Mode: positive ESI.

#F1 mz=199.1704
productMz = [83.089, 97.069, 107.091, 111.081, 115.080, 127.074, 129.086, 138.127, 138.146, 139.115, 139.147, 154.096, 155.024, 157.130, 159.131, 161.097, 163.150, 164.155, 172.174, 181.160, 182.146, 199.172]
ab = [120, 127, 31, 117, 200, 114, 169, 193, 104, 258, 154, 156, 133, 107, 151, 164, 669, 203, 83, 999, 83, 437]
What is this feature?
Tentatively gamma-Dodecalactone, CCCCCCCCC1CCC(=O)O1 or a related isomer (C12H22O2, [M+H]+). Retention 296 s.

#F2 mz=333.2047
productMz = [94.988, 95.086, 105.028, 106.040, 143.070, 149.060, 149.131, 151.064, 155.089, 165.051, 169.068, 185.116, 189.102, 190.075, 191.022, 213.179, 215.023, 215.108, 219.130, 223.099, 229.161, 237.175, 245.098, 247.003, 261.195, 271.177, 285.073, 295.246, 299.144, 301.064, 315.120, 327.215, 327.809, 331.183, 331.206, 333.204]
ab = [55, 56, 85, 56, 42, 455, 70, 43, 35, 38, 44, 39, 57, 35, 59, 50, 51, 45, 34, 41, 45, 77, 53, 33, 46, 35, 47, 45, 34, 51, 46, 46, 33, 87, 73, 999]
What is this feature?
Ion formula probably C18H30NaO4+. This ion alone may not settle the call. Retention 298 s.

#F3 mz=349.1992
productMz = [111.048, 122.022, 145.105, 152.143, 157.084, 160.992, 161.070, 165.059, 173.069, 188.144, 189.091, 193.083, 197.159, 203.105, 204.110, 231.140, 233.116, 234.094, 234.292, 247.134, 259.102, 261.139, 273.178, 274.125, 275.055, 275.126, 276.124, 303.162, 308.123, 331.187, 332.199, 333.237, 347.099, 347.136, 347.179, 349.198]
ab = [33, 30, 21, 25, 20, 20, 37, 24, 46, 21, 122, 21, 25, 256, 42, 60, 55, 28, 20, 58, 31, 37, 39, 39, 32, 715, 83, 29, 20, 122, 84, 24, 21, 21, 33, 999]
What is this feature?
Ion formula probably C20H29O5+. Confidence 0.65. Retention 304 s.
Peak formulas, by exact mass: 349.198 precursor | 331.187 C20H27O4+ loss of H2O | 303.162 C18H23O4+ loss of C2H6O | 275.126 C16H19O4+ loss of C4H10O | 247.134 C15H19O3+ | 233.116 C14H17O3+ | 231.140 C15H19O2+ | 203.105 C13H15O2+ | 189.091 C12H13O2+
Structure candidates for C20H28O5 [M+H]+, most likely first: Rezishanone b, CC=CC=CC(O)=C1C(=O)C2(C)C(=O)C(C)(O)C1CC2OCCCC 0.10 | CC(C)=CCc1c(O)c2c(c(C(=O)C(C)C)c1O)OC(C(C)(C)O)C2 0.08 | Cc1c(C)c2c(c(CCC3CC(O)CC(=O)O3)c1O)CCC(C)(C)O2 0.07 | none of these 0.75

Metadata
Species: Homo sapiens
Mass spectrometer: maXis
Preparation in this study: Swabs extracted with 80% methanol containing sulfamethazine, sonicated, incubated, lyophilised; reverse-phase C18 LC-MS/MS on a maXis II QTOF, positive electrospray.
Treatment: decomposition of donor body outdoors
Method: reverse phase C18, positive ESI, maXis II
Clinical group: deceased
Material: skin swab
Extract: 80% methanol
Project: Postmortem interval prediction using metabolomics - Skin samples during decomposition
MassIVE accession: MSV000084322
